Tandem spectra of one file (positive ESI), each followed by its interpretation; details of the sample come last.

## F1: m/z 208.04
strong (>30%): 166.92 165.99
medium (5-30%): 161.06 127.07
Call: Likely inorganic or metal-containing ion. A better scan would help confirm this. Estimated probability 0.75. RT = 21.4 min

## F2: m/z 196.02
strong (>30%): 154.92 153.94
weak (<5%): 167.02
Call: Likely inorganic or metal-containing ion. Estimated probability 0.65. RT = 21.2 min

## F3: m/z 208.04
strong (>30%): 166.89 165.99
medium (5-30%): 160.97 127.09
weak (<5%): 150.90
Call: Likely inorganic or metal-containing ion. A better scan would help confirm this. Estimated probability 0.75. RT = 21.4 min

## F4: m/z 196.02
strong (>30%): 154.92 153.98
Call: Likely inorganic or metal-containing ion. A better scan would help confirm this. Estimated probability 0.78. RT = 21.1 min

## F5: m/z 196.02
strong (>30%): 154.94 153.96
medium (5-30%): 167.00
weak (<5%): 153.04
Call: Likely inorganic or metal-containing ion. A better scan would help confirm this. Estimated probability 0.78. RT = 21.4 min

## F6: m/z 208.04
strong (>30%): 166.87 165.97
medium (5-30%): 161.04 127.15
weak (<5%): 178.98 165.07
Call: Likely inorganic or metal-containing ion. A better scan would help confirm this. Estimated probability 0.76. RT = 21.4 min

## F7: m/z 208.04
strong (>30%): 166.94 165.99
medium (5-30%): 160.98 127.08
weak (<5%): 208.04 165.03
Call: Likely inorganic or metal-containing ion. A better scan would help confirm this. Estimated probability 0.68. RT = 21.4 min

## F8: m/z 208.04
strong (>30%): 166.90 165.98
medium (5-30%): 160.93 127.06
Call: Likely inorganic or metal-containing ion. Estimated probability 0.80. RT = 21.1 min

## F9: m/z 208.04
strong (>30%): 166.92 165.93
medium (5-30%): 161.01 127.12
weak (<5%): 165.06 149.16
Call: Likely inorganic or metal-containing ion. A better scan would help confirm this. Estimated probability 0.75. RT = 21.3 min

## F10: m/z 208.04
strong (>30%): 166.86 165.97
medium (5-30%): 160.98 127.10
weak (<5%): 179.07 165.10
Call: Likely inorganic or metal-containing ion. Estimated probability 0.80. RT = 21.2 min

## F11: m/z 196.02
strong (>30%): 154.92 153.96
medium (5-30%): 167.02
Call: Likely inorganic or metal-containing ion. A better scan would help confirm this. Estimated probability 0.78. RT = 21.4 min

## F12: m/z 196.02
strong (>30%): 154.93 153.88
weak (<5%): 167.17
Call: Likely inorganic or metal-containing ion. Estimated probability 0.65. RT = 21.3 min

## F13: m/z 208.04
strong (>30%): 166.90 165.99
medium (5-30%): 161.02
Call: Likely inorganic or metal-containing ion. A better scan would help confirm this. Estimated probability 0.53. RT = 21.3 min

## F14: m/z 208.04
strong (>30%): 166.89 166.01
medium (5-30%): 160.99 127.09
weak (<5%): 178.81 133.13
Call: Likely inorganic or metal-containing ion. A better scan would help confirm this. Estimated probability 0.77. RT = 21.2 min

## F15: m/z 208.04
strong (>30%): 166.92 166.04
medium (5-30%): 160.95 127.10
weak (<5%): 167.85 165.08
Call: Likely inorganic or metal-containing ion. A better scan would help confirm this. Estimated probability 0.78. RT = 21.2 min

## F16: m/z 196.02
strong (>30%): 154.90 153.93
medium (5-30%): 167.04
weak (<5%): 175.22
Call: Likely inorganic or metal-containing ion. A better scan would help confirm this. Estimated probability 0.74. RT = 21.3 min

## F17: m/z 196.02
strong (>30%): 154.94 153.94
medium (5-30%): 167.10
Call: Likely inorganic or metal-containing ion. Estimated probability 0.65. RT = 21.2 min

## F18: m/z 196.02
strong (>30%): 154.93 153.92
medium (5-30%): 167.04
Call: Likely inorganic or metal-containing ion. A better scan would help confirm this. Estimated probability 0.78. RT = 21.1 min

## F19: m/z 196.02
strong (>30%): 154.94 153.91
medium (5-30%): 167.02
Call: Likely inorganic or metal-containing ion. Estimated probability 0.80. RT = 21.1 min

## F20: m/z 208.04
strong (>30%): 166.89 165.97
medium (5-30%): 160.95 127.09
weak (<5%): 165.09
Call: Likely inorganic or metal-containing ion. Estimated probability 0.80. RT = 21.2 min

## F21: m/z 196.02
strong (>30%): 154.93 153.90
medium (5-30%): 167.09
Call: Likely inorganic or metal-containing ion. Estimated probability 0.65. RT = 21.4 min

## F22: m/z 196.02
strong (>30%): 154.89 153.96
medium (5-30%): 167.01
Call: Likely inorganic or metal-containing ion. A better scan would help confirm this. Estimated probability 0.73. RT = 21.4 min

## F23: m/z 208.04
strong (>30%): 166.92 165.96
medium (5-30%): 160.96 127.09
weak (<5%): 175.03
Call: Likely inorganic or metal-containing ion. A better scan would help confirm this. Estimated probability 0.52. RT = 21.3 min

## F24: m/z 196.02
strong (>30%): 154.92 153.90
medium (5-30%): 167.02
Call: Likely inorganic or metal-containing ion. Estimated probability 0.80. RT = 21.3 min

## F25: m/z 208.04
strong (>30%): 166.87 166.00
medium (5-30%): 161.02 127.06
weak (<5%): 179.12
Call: Likely inorganic or metal-containing ion. A better scan would help confirm this. Estimated probability 0.78. RT = 21.4 min

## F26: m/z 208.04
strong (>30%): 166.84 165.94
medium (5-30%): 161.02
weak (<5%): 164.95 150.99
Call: Likely inorganic or metal-containing ion. Estimated probability 0.80. RT = 21.1 min

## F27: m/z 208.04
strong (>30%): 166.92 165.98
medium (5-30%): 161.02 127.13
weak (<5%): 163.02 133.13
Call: Likely inorganic or metal-containing ion. A better scan would help confirm this. Estimated probability 0.76. RT = 21.3 min

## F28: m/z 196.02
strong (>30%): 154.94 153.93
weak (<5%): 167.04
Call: Likely inorganic or metal-containing ion. Estimated probability 0.65. RT = 21.3 min

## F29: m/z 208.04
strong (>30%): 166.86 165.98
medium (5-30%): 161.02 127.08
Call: Likely inorganic or metal-containing ion. A better scan would help confirm this. Estimated probability 0.69. RT = 21.3 min

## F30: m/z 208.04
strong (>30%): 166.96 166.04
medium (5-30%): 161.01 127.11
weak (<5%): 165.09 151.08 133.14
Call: Likely inorganic or metal-containing ion. A better scan would help confirm this. Estimated probability 0.78. RT = 21.2 min

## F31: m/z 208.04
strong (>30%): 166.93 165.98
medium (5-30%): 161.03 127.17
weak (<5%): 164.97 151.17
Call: Likely inorganic or metal-containing ion. A better scan would help confirm this. Estimated probability 0.76. RT = 21.2 min

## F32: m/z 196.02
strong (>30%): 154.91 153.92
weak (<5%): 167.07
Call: Likely inorganic or metal-containing ion. Estimated probability 0.65. RT = 21.2 min

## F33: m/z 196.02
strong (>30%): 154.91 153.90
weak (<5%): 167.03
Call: Likely inorganic or metal-containing ion. Estimated probability 0.65. RT = 21.2 min

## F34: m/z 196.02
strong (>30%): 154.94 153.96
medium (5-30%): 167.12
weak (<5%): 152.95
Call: Likely inorganic or metal-containing ion. A better scan would help confirm this. Estimated probability 0.78. RT = 21.3 min

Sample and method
Sample origin: Thalassiosira pseudonana
Mass spectrometer: Thermo Scientific LTQ FT Ultra
Sample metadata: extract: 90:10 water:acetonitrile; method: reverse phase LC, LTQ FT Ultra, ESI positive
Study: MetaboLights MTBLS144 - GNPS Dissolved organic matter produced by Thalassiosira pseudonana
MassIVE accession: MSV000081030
